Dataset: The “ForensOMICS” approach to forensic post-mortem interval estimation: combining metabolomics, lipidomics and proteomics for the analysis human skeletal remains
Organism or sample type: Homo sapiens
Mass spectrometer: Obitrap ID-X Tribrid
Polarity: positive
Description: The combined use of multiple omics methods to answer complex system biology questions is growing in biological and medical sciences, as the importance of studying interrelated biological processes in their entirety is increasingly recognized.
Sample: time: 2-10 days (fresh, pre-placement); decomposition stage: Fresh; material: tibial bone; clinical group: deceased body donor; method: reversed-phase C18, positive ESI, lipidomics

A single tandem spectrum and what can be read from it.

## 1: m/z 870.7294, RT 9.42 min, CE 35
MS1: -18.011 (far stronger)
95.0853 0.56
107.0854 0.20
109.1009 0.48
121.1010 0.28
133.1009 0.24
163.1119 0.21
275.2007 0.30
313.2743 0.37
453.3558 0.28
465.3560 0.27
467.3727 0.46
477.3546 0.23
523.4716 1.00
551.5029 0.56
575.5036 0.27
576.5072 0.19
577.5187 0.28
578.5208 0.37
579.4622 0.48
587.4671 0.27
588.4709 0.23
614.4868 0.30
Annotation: Fragments with one fitting formula: 163.1119 C11H15O+, 133.1009 C10H13+, 121.1010 C9H13+, 109.1009 C8H13+, 107.0854 C8H11+, 95.0853 C7H11+. No formula scored well. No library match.
